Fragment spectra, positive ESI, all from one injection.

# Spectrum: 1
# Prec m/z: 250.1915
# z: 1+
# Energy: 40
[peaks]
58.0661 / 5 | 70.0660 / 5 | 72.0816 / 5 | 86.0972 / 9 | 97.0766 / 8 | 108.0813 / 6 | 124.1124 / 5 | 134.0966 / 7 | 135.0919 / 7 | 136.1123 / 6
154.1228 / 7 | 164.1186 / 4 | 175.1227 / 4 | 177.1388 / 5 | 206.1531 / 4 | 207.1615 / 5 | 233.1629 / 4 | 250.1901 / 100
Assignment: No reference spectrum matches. Tentative formulas, best first: C14H24N3O+ (score 0.89, explains 66%). Top candidate: [M+H]+ of C14H23N3O. If C14H24N3O+: main product ions: 177.1388 C11H17N2+, 164.1186 C9H14N3+, 154.1228 C9H16NO+, 136.1123 C9H14N+, 124.1124 C8H14N+, 108.0813 C7H10N+, 97.0766 C5H9N2+, 86.0972 C5H12N+, 72.0816 C4H10N+, 70.0660 C4H8N+, 58.0661 C3H8N+. Elutes at 55 s.

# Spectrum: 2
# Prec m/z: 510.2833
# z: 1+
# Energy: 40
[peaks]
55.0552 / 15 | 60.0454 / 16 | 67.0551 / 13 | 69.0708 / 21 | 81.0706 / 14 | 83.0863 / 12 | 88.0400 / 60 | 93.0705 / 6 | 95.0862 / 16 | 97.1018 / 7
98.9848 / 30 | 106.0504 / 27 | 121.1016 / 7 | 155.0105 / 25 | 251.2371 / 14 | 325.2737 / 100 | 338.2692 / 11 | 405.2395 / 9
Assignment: Ion formula C23H45NO9P+; adduct and structure open. Likely class: Glycerophospholipids. (p = 1.00). Elutes at 56 s.
Peak formulas, by exact mass: 155.0105 C3H8O5P+; 121.1016 C9H13+; 106.0504 C3H8NO3+; 98.9848 H4O4P+; 97.1018 C7H13+; 95.0862 C7H11+; 93.0705 C7H9+; 88.0400 C3H6NO2+; 83.0863 C6H11+; 81.0706 C6H9+; 69.0708 C5H9+; 67.0551 C5H7+; 60.0454 C2H6NO+; 55.0552 C4H7+

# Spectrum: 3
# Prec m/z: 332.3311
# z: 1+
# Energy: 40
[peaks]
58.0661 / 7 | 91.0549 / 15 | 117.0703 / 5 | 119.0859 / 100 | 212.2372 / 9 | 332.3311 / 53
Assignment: [M]+ of C23H42N; probably dodecyl-[(4-ethylphenyl)methyl]-dimethylazanium, CCCCCCCCCCCC[N+](C)(C)Cc1ccc(CC)cc1 or a near isomer. (p = 0.72). Elutes at 57 s.
Chance of each structure for C23H42N [M]+: 72% dodecyl-[(4-ethylphenyl)methyl]-dimethylazanium, CCCCCCCCCCCC[N+](C)(C)Cc1ccc(CC)cc1; 28% not listed
Peak formulas, by exact mass: 332.3311 C23H42N+ (precursor); 119.0859 C9H11+; 117.0703 C9H9+; 91.0549 C7H7+; 58.0661 C3H8N+

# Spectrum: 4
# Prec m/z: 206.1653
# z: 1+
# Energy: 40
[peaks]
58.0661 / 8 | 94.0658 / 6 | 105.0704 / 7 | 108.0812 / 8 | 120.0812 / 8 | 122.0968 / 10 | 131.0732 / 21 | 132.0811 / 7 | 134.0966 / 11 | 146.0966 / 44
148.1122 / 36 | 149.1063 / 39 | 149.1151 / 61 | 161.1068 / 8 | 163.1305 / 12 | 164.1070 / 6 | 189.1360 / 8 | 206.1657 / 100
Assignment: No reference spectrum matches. Formula: undetermined. Fragments with one fitting formula: 132.0811 C9H10N+, 108.0812 C7H10N+, 105.0704 C8H9+, 94.0658 C6H8N+. The spectrum may be mixed. Elutes at 57 s.

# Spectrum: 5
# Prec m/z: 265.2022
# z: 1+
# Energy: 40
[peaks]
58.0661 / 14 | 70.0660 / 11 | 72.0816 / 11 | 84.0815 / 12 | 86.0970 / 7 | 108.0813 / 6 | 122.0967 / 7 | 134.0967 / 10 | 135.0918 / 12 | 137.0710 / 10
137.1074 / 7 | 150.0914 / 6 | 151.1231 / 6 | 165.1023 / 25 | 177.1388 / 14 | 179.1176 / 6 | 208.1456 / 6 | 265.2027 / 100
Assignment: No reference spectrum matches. Formula: undetermined. Fragments with one fitting formula: 108.0813 C7H10N+, 86.0970 C5H12N+, 84.0815 C5H10N+, 72.0816 C4H10N+, 70.0660 C4H8N+. Commonly read as 86.0970 (leucine or isoleucine immonium), 84.0815 (lysine or pipecolate immonium), 70.0660 (proline immonium), though other structures fit. Elutes at 57 s.

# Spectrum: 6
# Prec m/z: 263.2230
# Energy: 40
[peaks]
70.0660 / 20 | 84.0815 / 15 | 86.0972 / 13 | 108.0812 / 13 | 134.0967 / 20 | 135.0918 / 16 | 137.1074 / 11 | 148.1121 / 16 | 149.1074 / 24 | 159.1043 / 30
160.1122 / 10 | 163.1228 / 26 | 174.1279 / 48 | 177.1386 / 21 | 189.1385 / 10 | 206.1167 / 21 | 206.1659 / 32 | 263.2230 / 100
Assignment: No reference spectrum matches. Formula: undetermined. Fragments with one fitting formula: 108.0812 C7H10N+, 86.0972 C5H12N+, 84.0815 C5H10N+, 70.0660 C4H8N+. Commonly read as 86.0972 (leucine or isoleucine immonium), 84.0815 (lysine or pipecolate immonium), 70.0660 (proline immonium), though other structures fit. The spectrum may be mixed. Elutes at 58 s.

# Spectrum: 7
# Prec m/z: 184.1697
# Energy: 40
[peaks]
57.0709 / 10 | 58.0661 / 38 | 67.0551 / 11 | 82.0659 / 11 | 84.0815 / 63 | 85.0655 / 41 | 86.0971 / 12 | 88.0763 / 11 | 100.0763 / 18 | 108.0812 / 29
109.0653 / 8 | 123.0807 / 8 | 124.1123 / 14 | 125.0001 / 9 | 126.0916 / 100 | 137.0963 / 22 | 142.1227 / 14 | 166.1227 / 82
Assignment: Tentative composition C11H22NO+. This spectrum alone may not be enough to confirm it. (p = 0.71) The spectrum may be mixed. Elutes at 58 s.
Peak formulas, by exact mass: 142.1227 C8H16NO+ (loss of C3H6); 126.0916 C7H12NO+ (loss of C4H10); 124.1123 C8H14N+ (loss of C3H8O); 100.0763 C5H10NO+ (loss of C6H12); 88.0763 C4H10NO+ (loss of C7H12); 86.0971 C5H12N+ (loss of C6H10O); 85.0655 C5H9O+ (loss of C6H13N); 84.0815 C5H10N+; 82.0659 C5H8N+; 67.0551 C5H7+; 58.0661 C3H8N+; 57.0709 C4H9+

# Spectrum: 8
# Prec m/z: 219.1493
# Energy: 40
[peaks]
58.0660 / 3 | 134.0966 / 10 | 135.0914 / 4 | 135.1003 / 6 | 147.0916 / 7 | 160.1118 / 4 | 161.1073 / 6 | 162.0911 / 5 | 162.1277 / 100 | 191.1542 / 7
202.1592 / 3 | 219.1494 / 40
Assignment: Tentative composition C13H19N2O+. Another ion of the same compound would help confirm this. (p = 0.72) The spectrum may be mixed. Elutes at 59 s.
Peak formulas, by exact mass: 219.1494 C13H19N2O+ (precursor); 162.1277 C11H16N+ (loss of C2H3NO); 161.1073 C10H13N2+ (loss of C3H6O); 147.0916 C9H11N2+ (loss of C4H8O)

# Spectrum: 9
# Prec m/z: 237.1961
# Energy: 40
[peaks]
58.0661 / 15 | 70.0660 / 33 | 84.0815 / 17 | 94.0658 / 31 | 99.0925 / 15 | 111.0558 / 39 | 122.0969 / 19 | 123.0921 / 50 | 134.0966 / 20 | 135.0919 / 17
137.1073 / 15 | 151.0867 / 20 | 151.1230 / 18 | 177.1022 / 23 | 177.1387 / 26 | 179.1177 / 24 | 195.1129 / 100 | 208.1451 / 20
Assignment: Tentative composition C14H25N2O+. Another ion of the same compound would help confirm this. (p = 0.74) The spectrum may be mixed. Elutes at 66 s.
Peak formulas, by exact mass: 177.1387 C11H17N2+ (loss of C3H8O); 151.1230 C9H15N2+ (loss of C5H10O); 151.0867 C8H11N2O+ (loss of C6H14); 137.1073 C8H13N2+; 123.0921 C7H11N2+; 111.0558 C5H7N2O+; 99.0925 C5H11N2+; 94.0658 C6H8N+; 84.0815 C5H10N+; 70.0660 C4H8N+; 58.0661 C3H8N+

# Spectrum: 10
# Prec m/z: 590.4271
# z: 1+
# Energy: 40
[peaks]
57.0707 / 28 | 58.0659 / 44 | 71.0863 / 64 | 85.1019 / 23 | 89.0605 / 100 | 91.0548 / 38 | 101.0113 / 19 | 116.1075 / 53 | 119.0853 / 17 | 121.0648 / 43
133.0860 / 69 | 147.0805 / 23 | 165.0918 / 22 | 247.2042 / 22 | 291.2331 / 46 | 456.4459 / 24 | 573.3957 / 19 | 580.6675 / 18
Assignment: Tentative composition C31H60NO9+. (p = 0.79). Elutes at 66 s.
Peak formulas, by exact mass: 291.2331 C19H31O2+; 165.0918 C10H13O2+; 147.0805 C10H11O+; 121.0648 C8H9O+; 119.0853 C9H11+; 91.0548 C7H7+; 85.1019 C6H13+; 71.0863 C5H11+; 57.0707 C4H9+

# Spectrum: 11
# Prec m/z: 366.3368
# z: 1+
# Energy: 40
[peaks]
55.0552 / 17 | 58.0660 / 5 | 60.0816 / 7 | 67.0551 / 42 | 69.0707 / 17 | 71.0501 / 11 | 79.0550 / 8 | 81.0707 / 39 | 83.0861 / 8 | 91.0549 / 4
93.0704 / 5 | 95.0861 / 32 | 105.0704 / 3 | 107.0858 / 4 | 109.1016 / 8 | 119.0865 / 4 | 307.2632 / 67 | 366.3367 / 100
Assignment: Ion formula C23H44NO2+; adduct and structure open. (p = 1.00). Elutes at 67 s.
Peak formulas, by exact mass: 366.3367 C23H44NO2+ (precursor); 119.0865 C9H11+; 109.1016 C8H13+; 107.0858 C8H11+; 105.0704 C8H9+; 95.0861 C7H11+; 93.0704 C7H9+; 91.0549 C7H7+; 83.0861 C6H11+; 81.0707 C6H9+; 79.0550 C6H7+; 71.0501 C4H7O+; 69.0707 C5H9+; 67.0551 C5H7+; 60.0816 C3H10N+; 58.0660 C3H8N+; 55.0552 C4H7+

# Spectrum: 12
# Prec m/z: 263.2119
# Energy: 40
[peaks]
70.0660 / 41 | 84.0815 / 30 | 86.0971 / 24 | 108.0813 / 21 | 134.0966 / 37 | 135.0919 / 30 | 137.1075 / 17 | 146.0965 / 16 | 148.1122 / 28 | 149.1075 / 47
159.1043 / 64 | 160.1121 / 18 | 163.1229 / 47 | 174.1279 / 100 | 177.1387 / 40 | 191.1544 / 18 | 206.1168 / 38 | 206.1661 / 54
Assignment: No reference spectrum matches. Formula: undetermined. Fragments with one fitting formula: 137.1075 C8H13N2+, 108.0813 C7H10N+, 86.0971 C5H12N+, 84.0815 C5H10N+, 70.0660 C4H8N+. Commonly read as 86.0971 (leucine or isoleucine immonium), 84.0815 (lysine or pipecolate immonium), 70.0660 (proline immonium), though other structures fit. The spectrum may be mixed. Elutes at 67 s.

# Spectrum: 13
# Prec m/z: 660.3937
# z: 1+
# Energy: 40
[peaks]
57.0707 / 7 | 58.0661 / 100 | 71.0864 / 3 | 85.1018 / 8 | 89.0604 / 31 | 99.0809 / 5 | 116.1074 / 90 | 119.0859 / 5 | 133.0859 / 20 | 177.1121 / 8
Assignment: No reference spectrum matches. Formula: undetermined. Fragments with one fitting formula: 119.0859 C9H11+, 116.1074 C6H14NO+, 99.0809 C6H11O+, 89.0604 C4H9O2+, 85.1018 C6H13+, 57.0707 C4H9+. Commonly read as 89.0604 (polyethylene glycol unit), though other structures fit. Elutes at 67 s.

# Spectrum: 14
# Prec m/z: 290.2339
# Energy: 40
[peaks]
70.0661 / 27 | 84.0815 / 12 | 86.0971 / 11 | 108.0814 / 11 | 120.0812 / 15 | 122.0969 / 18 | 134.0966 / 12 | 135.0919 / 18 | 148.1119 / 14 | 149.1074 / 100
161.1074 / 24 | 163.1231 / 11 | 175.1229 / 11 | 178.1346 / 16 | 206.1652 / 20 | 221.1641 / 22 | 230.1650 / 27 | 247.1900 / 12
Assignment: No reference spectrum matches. Formula: undetermined. Fragments with one fitting formula: 86.0971 C5H12N+, 84.0815 C5H10N+, 70.0661 C4H8N+. Commonly read as 70.0661 (proline immonium), though other structures fit. The spectrum may be mixed. Elutes at 67 s.

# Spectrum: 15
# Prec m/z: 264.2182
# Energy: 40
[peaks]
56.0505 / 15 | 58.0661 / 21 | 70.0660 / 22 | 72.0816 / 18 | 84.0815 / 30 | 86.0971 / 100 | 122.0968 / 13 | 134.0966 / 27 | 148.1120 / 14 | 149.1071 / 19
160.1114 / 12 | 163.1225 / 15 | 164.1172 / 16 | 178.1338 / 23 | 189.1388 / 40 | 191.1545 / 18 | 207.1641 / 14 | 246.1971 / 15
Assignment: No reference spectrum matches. Formula: undetermined. Fragments with one fitting formula: 86.0971 C5H12N+, 72.0816 C4H10N+. Commonly read as 86.0971 (leucine or isoleucine immonium), though other structures fit. The spectrum may be mixed. Elutes at 68 s.

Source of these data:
Source: Mus musculus
Acquired on: Thermo Q Exactive Plus Orbitrap
Genotype: Fgf21 floxed control (wild type)
Treatment: transverse aortic constriction
Method: positive ion mode, reversed phase C18
Time: 8 weeks post-surgery
Material: heart
Sample: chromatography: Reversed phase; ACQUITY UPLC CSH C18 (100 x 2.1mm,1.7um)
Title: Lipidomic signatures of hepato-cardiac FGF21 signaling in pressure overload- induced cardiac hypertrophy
